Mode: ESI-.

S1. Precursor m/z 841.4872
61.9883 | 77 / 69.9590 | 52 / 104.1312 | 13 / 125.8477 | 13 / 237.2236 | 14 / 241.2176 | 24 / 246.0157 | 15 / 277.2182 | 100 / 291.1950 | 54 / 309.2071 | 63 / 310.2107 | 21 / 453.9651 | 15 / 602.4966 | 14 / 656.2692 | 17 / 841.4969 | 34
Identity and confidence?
Tentative composition C44H74O13P-. Energy setting: 27.5.

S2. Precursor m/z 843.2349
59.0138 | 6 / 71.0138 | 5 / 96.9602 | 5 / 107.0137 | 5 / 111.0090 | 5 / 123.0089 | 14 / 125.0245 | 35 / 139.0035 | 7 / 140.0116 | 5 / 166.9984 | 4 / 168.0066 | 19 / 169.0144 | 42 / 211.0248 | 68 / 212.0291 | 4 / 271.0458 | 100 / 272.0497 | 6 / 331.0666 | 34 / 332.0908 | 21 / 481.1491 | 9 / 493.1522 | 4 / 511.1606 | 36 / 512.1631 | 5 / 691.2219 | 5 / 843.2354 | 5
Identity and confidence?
By mass alone: 125.0245 C6H5O3-, 111.0090 C5H3O3-, 71.0138 C3H3O2-, 59.0138 C2H3O2-. No formula scored well. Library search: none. Energy setting: 27.5.

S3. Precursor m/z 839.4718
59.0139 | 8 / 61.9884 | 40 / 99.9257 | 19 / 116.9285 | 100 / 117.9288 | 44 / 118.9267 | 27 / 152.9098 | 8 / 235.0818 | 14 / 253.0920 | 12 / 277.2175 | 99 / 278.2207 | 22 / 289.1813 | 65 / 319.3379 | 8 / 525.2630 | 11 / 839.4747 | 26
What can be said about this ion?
Tentative composition C44H72O13P-. Some main peaks are unassigned, so the spectrum may be mixed. Energy setting: 27.5.

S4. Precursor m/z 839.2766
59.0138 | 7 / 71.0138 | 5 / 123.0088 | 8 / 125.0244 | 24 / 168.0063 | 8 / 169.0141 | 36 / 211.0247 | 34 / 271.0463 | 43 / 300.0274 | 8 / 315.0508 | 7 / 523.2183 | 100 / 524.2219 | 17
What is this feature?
Tentative composition C42H47O18-. Estimated probability 0.86. Energy setting: 27.5.
Fragment ions: 59.0138 = C2H3O2-; 71.0138 = C3H3O2-; 125.0244 = C6H5O3-; 169.0141 = C7H5O5-; 211.0247 = C9H7O6-; 271.0463 = C11H11O8-; 315.0508 = C16H11O7-; 523.2183 = C26H35O11-

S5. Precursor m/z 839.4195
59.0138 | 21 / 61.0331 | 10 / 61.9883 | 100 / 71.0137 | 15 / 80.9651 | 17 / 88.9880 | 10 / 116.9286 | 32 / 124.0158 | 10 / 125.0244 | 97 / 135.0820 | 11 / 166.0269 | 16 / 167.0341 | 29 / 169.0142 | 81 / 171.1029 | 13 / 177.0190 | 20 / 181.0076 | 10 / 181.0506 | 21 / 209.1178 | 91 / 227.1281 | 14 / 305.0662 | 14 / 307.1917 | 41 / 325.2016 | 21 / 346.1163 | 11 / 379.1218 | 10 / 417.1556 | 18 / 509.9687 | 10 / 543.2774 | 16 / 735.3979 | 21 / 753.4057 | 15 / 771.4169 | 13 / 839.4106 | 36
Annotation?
By mass alone: 171.1029 C9H15O3-, 135.0820 C9H11O-, 125.0244 C6H5O3-, 71.0137 C3H3O2-, 59.0138 C2H3O2-. No formula scored well. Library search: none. Energy setting: 27.5.

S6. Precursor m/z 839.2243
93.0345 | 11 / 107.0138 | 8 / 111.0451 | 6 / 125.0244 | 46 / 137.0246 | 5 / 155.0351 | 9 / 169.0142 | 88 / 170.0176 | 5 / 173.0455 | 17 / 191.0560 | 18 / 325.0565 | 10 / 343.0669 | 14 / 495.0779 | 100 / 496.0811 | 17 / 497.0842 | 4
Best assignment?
Tentative composition C37H43O22-. Estimated probability 0.82. Energy setting: 27.5.
Fragment ions: 93.0345 = C6H5O-; 111.0451 = C6H7O2-; 125.0244 = C6H5O3-; 137.0246 = C7H5O3-; 155.0351 = C7H7O4-; 169.0142 = C7H5O5-; 173.0455 = C7H9O5-; 191.0560 = C7H11O6-; 325.0565 = C14H13O9-; 343.0669 = C14H15O10-; 495.0779 = C21H19O14-

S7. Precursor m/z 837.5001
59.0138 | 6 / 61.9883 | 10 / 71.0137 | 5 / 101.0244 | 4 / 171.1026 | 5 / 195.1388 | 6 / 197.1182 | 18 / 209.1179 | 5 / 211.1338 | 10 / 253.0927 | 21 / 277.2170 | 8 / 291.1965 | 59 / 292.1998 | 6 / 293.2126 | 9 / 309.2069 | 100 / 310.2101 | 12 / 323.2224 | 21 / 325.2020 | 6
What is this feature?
By mass alone: 71.0137 C3H3O2-, 59.0138 C2H3O2-. No formula scored well. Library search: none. Energy setting: 27.5.

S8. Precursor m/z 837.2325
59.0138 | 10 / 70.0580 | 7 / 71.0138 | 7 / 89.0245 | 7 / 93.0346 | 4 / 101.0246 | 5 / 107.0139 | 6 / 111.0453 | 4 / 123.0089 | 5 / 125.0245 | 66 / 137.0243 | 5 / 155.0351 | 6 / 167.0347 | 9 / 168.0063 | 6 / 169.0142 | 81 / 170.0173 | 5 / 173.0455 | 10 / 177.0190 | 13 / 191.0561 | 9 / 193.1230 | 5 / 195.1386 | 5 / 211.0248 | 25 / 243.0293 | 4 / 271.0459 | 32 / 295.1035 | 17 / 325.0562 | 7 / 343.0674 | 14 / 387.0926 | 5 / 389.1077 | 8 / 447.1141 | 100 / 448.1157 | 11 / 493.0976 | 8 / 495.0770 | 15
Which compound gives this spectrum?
By mass alone: 155.0351 C7H7O4-, 125.0245 C6H5O3-, 89.0245 C3H5O3-, 71.0138 C3H3O2-, 59.0138 C2H3O2-. No formula scored well. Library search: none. Energy setting: 27.5.

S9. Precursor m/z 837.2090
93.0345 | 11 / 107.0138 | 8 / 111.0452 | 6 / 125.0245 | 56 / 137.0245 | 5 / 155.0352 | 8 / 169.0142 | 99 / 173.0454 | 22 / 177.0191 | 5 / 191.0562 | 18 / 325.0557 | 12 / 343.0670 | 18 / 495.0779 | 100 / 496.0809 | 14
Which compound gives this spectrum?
Tentative composition C37H41O22-. Estimated probability 0.82. Energy setting: 27.5.
Fragment ions: 93.0345 = C6H5O-; 111.0452 = C6H7O2-; 125.0245 = C6H5O3-; 137.0245 = C7H5O3-; 155.0352 = C7H7O4-; 169.0142 = C7H5O5-; 173.0454 = C7H9O5-; 177.0191 = C9H5O4-; 191.0562 = C7H11O6-; 343.0670 = C14H15O10-; 495.0779 = C21H19O14-

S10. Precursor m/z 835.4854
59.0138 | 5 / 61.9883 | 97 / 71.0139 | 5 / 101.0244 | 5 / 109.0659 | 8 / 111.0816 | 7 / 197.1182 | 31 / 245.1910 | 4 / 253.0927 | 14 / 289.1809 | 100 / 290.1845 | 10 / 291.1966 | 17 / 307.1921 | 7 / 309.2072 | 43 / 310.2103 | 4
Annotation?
By mass alone: 111.0816 C7H11O-, 109.0659 C7H9O-, 59.0138 C2H3O2-. No formula scored well. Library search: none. Energy setting: 27.5.

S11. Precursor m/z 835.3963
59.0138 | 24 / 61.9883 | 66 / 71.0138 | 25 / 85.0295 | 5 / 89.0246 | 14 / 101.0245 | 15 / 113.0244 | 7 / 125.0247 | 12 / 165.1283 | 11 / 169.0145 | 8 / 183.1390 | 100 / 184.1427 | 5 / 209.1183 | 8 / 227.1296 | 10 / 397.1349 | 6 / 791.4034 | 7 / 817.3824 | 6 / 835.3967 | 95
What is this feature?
Tentative composition C39H63O19-. Estimated probability 0.86. Energy setting: 27.5.
Fragment ions: 59.0138 = C2H3O2-; 71.0138 = C3H3O2-; 85.0295 = C4H5O2-; 89.0246 = C3H5O3-; 101.0245 = C4H5O3-; 113.0244 = C5H5O3-; 125.0247 = C6H5O3-; 165.1283 = C11H17O-; 169.0145 = C7H5O5-; 183.1390 = C11H19O2-; 209.1183 = C12H17O3-; 227.1296 = C12H19O4-; 397.1349 = C15H25O12-; 835.3967 = C39H63O19- precursor

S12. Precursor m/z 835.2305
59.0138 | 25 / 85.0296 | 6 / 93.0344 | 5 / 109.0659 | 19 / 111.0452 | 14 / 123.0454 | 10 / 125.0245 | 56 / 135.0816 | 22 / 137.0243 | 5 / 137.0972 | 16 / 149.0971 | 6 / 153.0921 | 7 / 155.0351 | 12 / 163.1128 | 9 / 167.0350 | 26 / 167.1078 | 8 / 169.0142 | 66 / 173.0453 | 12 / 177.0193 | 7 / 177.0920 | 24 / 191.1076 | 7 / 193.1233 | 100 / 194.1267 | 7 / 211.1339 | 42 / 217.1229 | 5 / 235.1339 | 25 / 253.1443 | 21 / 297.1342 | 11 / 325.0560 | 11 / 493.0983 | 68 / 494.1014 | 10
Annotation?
By mass alone: 163.1128 C11H15O-, 155.0351 C7H7O4-, 149.0971 C10H13O-, 137.0972 C9H13O-, 135.0816 C9H11O-, 125.0245 C6H5O3-, 123.0454 C7H7O2-, 111.0452 C6H7O2-, 109.0659 C7H9O-, 85.0296 C4H5O2-, 59.0138 C2H3O2-. No formula scored well. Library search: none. Energy setting: 27.5.

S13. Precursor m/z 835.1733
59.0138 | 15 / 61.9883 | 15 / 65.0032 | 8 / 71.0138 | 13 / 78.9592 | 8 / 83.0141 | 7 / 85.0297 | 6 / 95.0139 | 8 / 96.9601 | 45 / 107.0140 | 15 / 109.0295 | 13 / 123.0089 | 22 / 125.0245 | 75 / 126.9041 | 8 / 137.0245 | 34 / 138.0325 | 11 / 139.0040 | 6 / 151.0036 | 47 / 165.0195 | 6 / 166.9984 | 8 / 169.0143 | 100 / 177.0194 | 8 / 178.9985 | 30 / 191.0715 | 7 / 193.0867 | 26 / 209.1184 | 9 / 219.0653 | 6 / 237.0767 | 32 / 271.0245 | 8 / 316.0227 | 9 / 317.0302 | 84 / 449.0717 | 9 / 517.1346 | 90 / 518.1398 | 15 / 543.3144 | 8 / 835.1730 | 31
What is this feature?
Tentative composition C40H35O20-. Estimated probability 0.84. Energy setting: 27.5.
Fragment ions: 59.0138 = C2H3O2-; 65.0032 = C4HO-; 71.0138 = C3H3O2-; 83.0141 = C4H3O2-; 85.0297 = C4H5O2-; 95.0139 = C5H3O2-; 109.0295 = C6H5O2-; 125.0245 = C6H5O3-; 137.0245 = C7H5O3-; 138.0325 = C7H6O3-•; 165.0195 = C8H5O4-; 169.0143 = C7H5O5-; 177.0194 = C9H5O4-; 191.0715 = C11H11O3-; 193.0867 = C11H13O3-; 209.1184 = C12H17O3-; 237.0767 = C12H13O5-; 317.0302 = C15H9O8-; 449.0717 = C20H17O12-; 517.1346 = C25H25O12-; 835.1730 = C40H35O20- precursor

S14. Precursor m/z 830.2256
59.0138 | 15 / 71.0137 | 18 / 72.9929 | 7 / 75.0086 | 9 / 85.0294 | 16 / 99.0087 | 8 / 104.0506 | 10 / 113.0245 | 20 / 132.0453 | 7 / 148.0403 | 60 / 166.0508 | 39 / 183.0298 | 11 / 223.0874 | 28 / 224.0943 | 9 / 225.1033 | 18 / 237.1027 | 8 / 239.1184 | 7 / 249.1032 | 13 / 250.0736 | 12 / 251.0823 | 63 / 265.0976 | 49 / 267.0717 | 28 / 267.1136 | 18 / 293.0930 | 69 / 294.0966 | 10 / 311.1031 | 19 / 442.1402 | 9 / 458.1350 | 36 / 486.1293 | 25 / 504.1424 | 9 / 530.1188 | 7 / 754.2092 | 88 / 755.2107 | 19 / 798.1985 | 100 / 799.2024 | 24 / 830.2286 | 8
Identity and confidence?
Mass differences fit CH4O to 798.1985. By mass alone: 166.0508 C8H8NO3-, 132.0453 C8H6NO-, 113.0245 C5H5O3-, 104.0506 C7H6N-, 99.0087 C4H3O3-, 85.0294 C4H5O2-, 75.0086 C2H3O3-, 72.9929 C2HO3-, 71.0137 C3H3O2-, 59.0138 C2H3O2-. No formula scored well. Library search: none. Energy setting: 27.5.

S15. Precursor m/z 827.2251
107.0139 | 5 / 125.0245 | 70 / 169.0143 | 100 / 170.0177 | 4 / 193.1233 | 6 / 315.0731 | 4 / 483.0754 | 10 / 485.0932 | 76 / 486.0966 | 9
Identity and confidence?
Tentative composition C36H43O22-. Estimated probability 0.87. Energy setting: 27.5.
Fragment ions: 125.0245 = C6H5O3-; 169.0143 = C7H5O5-; 193.1233 = C12H17O2-; 315.0731 = C13H15O9-; 485.0932 = C20H21O14-

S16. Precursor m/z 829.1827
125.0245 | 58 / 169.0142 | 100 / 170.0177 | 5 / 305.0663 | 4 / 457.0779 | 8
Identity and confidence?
Tentative composition C38H37O21-. Estimated probability 0.51. Energy setting: 27.5.
Fragment ions: 125.0245 = C6H5O3-; 169.0142 = C7H5O5-; 305.0663 = C15H13O7-; 457.0779 = C22H17O11-

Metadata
Organism listed for the study: Calliandra haematocephala
Mass spectrometer: Q Exactive
Project: Reference metabolome of Calliandra haematocephala, several tissues, redundant spectra removed
